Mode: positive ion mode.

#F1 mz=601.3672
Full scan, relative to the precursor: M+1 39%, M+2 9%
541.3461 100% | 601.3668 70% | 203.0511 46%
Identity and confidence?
C33H54NaO8+; most likely C33H54O8 as [M+Na]+. No structure assigned. tR 323 s. CE 27.
Assigned peaks: 203.0511 C6H12NaO6+; 541.3461 C31H50NaO6+ (C2H4O2 lost); 601.3668 C33H54NaO8+ precursor

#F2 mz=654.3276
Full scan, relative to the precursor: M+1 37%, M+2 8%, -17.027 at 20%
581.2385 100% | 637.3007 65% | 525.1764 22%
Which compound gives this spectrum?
Tentative composition C33H54NO8P2+. tR 323 s. CE 27.
Possible structures for C33H50O8P2 [M+NH4]+ (probability): 0.33 CC(C)(C)c1ccc(OP2(=O)OCC3(CO2)COP(=O)(Oc2ccc(C(C)(C)C)cc2C(C)(C)C)OC3)c(C(C)(C)C)c1; 0.67 none of these
Assigned peaks: 525.1764 C25H35O8P2+; 581.2385 C29H43O8P2+ (C4H11N lost); 637.3007 C33H51O8P2+ (NH3 lost)

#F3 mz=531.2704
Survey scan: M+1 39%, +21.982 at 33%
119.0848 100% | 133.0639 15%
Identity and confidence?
Low-mass fragments fit 119.0848 C9H11+. Ranked ion formulas (unconfirmed): C26H44O9P+, score 0.23; C28H39N2O8+, score 0.10. tR 323 s. CE 27.

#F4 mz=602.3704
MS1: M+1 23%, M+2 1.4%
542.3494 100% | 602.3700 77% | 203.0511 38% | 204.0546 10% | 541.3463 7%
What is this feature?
Tentative composition C33H54NaO8+. The selected precursor is its M+1 isotope peak. tR 323 s. CE 27.

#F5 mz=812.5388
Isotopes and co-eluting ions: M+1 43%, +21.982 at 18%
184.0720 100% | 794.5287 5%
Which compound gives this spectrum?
Probably PC 36:5;O2, C44H78NO10P, as [M+H]+. tR 324 s. CE 27.
Assigned peaks: 184.0720 C5H15NO4P+; 794.5287 C44H77NO9P+ (H2O lost)

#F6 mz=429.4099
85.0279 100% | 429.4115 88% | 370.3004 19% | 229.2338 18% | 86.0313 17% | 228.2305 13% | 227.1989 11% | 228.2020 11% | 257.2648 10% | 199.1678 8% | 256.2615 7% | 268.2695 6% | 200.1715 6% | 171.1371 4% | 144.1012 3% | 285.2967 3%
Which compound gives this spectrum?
Tentative composition C26H54NO3+. The selected precursor is its M+1 isotope peak. The spectrum may be mixed. tR 324 s. CE 27.

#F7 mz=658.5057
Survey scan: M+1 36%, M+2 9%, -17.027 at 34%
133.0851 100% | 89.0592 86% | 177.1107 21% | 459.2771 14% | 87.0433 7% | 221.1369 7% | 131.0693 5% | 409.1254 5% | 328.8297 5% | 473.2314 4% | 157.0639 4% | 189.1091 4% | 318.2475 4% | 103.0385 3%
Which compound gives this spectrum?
C33H72NO11+; most likely C33H68O11 as [M+NH4]+. No structure assigned. Likely class: Organooxygen compounds. tR 324 s. CE 27.
Possible structures for C33H68O11 [M+NH4]+ (probability): 0.23 C13-Alcohol-10-ethoxylate, CCCCCCCCCCCCCOCCOCCOCCOCCOCCOCCOCCOCCOCCOCCO; 0.20 CCCCCCCCCCCC(C)OCCOCCOCCOCCOCCOCCOCCOCCOCCOCCO; 0.05 CC(C)CCCCCCCCCCOCCOCCOCCOCCOCCOCCOCCOCCOCCOCCO; 0.52 none of these
Assigned peaks: 87.0433 C4H7O2+; 89.0592 C4H9O2+; 131.0693 C6H11O3+; 133.0851 C6H13O3+; 177.1107 C8H17O4+; 221.1369 C10H21O5+; 459.2771 C20H43O11+

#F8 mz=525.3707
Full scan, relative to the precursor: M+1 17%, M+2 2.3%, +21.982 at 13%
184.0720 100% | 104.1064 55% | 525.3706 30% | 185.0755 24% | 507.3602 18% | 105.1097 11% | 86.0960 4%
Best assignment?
Composition C26H55NO7P+; not identified further. Likely class: Glycerophospholipids. The selected precursor is its M+1 isotope peak. tR 325 s. CE 27.

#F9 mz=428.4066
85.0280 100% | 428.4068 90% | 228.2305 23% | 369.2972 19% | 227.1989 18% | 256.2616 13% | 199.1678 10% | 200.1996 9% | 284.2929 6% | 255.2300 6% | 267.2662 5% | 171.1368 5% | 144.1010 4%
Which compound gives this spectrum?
Tentative composition C26H54NO3+. The spectrum may be mixed. tR 325 s. CE 27.
Possible structures for C26H54NO3 [M]+ (probability): 0.05 CCCCCCCCCCCCCCCCCCCOC(=O)CC(O)C[N+](C)(C)C (in silico); 0.05 CCCCCCCCCCCCCCCCCCCOC(CC(=O)O)C[N+](C)(C)C (in silico); 0.90 none of these
Assigned peaks: 85.0280 C4H5O2+; 144.1010 C7H14NO2+; 171.1368 C10H19O2+; 199.1678 C12H23O2+; 200.1996 C12H26NO+; 227.1989 C14H27O2+; 228.2305 C14H30NO+; 255.2300 C16H31O2+; 256.2616 C16H34NO+; 267.2662 C18H35O+; 284.2929 C18H38NO+; 428.4068 C26H54NO3+ precursor

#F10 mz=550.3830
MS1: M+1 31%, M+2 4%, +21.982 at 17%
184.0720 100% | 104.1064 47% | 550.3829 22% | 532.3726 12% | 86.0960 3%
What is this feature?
Tentatively the lipid LPC 20:1 (C28H56NO7P, [M+H]+). tR 325 s. CE 27.
Assigned peaks: 104.1064 C5H14NO+; 184.0720 C5H15NO4P+; 532.3726 C28H55NO6P+ (H2O lost); 550.3829 C28H57NO7P+ precursor

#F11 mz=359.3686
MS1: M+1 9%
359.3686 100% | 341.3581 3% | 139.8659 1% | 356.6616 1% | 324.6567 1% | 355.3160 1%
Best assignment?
Tentative composition C22H48NO2+. The selected precursor is its M+1 isotope peak. tR 326 s. CE 27.

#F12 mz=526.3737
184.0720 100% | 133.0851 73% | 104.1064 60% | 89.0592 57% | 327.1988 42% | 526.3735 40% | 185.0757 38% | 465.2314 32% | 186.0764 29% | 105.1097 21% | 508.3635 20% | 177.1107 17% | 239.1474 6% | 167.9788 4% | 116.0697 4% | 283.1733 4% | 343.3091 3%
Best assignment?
Low-mass fragments fit 104.1064 C5H14NO+, 89.0592 C4H9O2+. The spectrum may be mixed. tR 326 s. CE 27.

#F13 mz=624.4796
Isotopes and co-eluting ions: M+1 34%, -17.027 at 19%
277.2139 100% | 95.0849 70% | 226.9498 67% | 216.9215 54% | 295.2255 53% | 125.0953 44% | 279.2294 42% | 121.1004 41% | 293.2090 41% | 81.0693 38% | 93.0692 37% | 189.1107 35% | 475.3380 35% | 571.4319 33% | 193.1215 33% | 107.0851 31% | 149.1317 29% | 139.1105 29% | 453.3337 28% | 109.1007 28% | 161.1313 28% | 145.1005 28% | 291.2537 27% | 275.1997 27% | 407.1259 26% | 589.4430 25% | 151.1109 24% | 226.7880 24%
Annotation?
Composition C36H66NO7+; not identified further. A better scan would help confirm this. tR 326 s. CE 27.
Assigned peaks: 81.0693 C6H9+; 93.0692 C7H9+; 95.0849 C7H11+; 107.0851 C8H11+; 109.1007 C8H13+; 121.1004 C9H13+; 125.0953 C8H13O+; 139.1105 C9H15O+; 145.1005 C11H13+; 149.1317 C11H17+; 151.1109 C10H15O+; 161.1313 C12H17+; 189.1107 C9H17O4+; 193.1215 C12H17O2+; 275.1997 C18H27O2+; 277.2139 C18H29O2+; 279.2294 C18H31O2+; 293.2090 C18H29O3+; 295.2255 C18H31O3+; 571.4319 C36H59O5+ (2 H2O + NH3 lost); 589.4430 C36H61O6+ (H2O + NH3 lost)

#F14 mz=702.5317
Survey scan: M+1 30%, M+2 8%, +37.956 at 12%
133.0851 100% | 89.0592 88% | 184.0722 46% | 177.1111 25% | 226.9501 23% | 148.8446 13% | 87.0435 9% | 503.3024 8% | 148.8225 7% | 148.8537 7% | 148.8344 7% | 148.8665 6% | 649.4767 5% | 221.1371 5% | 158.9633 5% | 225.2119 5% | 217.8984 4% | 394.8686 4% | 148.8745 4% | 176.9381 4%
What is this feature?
Low-mass fragments fit 89.0592 C4H9O2+, 87.0435 C4H7O2+. tR 326 s. CE 27.

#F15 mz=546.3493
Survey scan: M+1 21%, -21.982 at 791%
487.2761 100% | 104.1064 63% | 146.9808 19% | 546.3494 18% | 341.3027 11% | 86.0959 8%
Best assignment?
Probably LPC 18:0, C26H54NO7P, as [M+Na]+. tR 327 s. CE 27.
Assigned peaks: 86.0959 C5H12N+; 104.1064 C5H14NO+; 146.9808 C2H5NaO4P+; 341.3027 C21H41O3+; 487.2761 C23H45NaO7P+ (C3H9N lost); 546.3494 C26H54NNaO7P+ precursor

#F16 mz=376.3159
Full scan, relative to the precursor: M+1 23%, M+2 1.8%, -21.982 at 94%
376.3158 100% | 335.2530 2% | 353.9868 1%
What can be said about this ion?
Tentative composition C22H43NNaO2+. This ion alone may not settle the call. tR 327 s. CE 27.

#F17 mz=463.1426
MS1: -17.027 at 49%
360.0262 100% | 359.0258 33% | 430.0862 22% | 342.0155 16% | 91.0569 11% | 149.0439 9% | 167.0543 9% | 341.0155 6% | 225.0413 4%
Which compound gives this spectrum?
Likely siloxane background ion. A better scan would help confirm this. tR 327 s. CE 27.

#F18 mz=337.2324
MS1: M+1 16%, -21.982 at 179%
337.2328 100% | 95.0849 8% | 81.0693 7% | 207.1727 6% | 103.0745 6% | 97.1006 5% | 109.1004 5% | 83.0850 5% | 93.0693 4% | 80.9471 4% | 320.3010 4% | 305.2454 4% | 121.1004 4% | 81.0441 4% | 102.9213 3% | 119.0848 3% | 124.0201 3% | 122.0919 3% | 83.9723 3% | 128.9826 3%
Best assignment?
Tentative composition C18H34NaO4+. tR 328 s. CE 27.
Assigned peaks: 81.0693 C6H9+; 83.0850 C6H11+; 93.0693 C7H9+; 95.0849 C7H11+; 97.1006 C7H13+; 103.0745 C5H11O2+; 109.1004 C8H13+; 119.0848 C9H11+; 121.1004 C9H13+; 207.1727 C14H23O+; 337.2328 C18H34NaO4+ precursor

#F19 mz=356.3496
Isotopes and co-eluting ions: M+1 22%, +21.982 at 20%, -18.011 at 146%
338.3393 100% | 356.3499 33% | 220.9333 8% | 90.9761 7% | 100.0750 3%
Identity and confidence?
Composition C22H46NO2+; not identified further. A better scan would help confirm this. tR 328 s. CE 27.
Assigned peaks: 338.3393 C22H44NO+ (H2O lost); 356.3499 C22H46NO2+ precursor

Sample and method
Organism: Helicoverpa armigera
MS platform: Thermo Fusion Tribrid Orbitrap
Method: positive mode
Time: early response (0.5-6 h)
Treatment: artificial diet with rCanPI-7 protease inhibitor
Medium: artificial diet
Material: whole larvae
Run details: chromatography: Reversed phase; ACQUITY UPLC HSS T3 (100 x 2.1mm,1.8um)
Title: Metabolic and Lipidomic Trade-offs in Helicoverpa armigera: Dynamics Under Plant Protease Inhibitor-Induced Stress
